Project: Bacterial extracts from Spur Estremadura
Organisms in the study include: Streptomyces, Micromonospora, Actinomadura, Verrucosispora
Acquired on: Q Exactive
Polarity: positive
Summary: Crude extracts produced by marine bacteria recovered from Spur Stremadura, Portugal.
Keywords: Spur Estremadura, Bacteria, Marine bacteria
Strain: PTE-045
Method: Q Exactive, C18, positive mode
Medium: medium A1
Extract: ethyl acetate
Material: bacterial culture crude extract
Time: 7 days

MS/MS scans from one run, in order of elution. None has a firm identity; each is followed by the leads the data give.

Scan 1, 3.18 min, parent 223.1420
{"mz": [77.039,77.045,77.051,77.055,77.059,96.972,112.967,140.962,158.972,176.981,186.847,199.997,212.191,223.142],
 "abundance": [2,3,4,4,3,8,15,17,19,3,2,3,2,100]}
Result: Composition C10H20N2NaO2+; not identified further. This ion alone may not settle the call.

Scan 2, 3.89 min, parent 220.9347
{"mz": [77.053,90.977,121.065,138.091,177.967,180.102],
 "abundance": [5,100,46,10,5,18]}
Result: No formula scored well. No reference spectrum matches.

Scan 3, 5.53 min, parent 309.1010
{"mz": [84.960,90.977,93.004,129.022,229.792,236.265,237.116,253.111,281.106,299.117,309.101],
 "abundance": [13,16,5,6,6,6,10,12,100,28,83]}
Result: Likely metal adduct ion.

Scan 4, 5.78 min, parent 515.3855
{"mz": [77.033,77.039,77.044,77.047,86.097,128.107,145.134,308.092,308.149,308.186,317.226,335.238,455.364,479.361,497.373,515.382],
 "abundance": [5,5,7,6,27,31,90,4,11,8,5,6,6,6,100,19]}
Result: Precursor loses H2O to 497.373. Candidate ion formulas, none certain: C31H51N2O4+ (63% of fragment height). Under C31H51N2O4+: fragment formulas: 497.373 C31H49N2O3+, 455.364 C29H47N2O2+, 308.186 C17H26NO4+, 145.134 C7H17N2O+, 128.107 C7H14NO+, 86.097 C5H12N+. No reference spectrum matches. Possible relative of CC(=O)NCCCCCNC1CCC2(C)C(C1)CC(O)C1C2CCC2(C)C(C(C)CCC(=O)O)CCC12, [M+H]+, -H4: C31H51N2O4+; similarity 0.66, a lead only.

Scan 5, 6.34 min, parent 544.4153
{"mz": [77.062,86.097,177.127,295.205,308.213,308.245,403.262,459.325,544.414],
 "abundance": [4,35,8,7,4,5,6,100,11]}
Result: Candidate ion formulas, none certain: C37H54NO2+ (71% of fragment height). Under C37H54NO2+: fragments: 459.325 C32H43O2+, 403.262 C28H35O2+, 295.205 C21H27O+, 177.127 C12H17O+, 86.097 C5H12N+. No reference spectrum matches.

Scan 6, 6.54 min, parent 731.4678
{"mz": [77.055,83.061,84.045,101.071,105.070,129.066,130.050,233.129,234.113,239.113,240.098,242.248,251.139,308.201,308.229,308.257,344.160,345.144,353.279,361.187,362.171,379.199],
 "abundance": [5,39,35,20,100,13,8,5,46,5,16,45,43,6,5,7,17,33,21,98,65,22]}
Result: Low-mass fragments fit 105.070 C8H9+, 84.045 C4H6NO+, 83.061 C4H7N2+. No formula scored well. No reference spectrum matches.

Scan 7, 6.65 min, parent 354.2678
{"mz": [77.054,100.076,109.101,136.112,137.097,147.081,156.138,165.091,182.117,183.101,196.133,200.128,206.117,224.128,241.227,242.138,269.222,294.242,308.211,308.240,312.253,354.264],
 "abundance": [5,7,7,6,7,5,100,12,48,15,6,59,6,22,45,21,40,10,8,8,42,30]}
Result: Low-mass fragments fit 137.097 C9H13O+, 109.101 C8H13+, 100.076 C5H10NO+. No formula scored well. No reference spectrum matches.

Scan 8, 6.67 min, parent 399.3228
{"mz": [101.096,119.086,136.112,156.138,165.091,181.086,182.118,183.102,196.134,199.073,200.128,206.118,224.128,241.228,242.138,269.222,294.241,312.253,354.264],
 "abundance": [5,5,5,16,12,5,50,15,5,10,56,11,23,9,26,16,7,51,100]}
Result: Precursor loses C2H7N to 354.264. Low-mass fragments fit 156.138 C9H18NO+, 119.086 C9H11+. Candidate ion formulas, none certain: C22H43N2O4+ (85% of fragment height). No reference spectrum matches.

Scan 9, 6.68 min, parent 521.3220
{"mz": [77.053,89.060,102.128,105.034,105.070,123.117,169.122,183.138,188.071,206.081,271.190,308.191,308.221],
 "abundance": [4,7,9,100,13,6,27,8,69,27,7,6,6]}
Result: Main product ions: 206.081 C11H12NO3+, 188.071 C11H10NO2+, 169.122 C10H17O2+, 105.034 C7H5O+. Tentatively CCCCCCC1C(=O)OC(C)C(NC(=O)c2ccccc2)C(=O)OCC(C)C1OC(=O)C(C)CC or a related isomer (C28H41NO7, [M+NH4]+). Class: Carboxylic acids and derivatives.

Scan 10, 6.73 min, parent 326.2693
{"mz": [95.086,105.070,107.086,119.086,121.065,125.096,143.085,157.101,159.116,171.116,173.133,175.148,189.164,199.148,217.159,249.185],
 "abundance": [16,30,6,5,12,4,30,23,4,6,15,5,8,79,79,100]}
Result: Fragment formulas: 249.185 C16H25O2+, 143.085 C11H11+, 105.070 C8H9+. Ion formula probably C19H36NO3+.

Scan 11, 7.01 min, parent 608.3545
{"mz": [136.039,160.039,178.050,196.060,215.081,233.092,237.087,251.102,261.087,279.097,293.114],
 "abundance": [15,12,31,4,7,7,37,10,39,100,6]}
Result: Main product ions: 279.097 C13H15N2O5+, 261.087 C13H13N2O4+, 237.087 C11H13N2O4+, 178.050 C9H8NO3+. Ion formula probably C31H50N3O9+.
Structure candidates for C31H46N2O9 [M+NH4]+, most likely first: CCC(C)CCCC1C(=O)OC(C)C(NC(=O)c2cccc(NC=O)c2O)C(=O)OC(C)C1OC(=O)CCC(C)CC (0.08); CCCCCCCCC1C(=O)OC(C)C(NC(=O)c2cccc(NC=O)c2O)C(=O)OC(C)C1OC(=O)CC(C)CC (0.04); other (0.88)
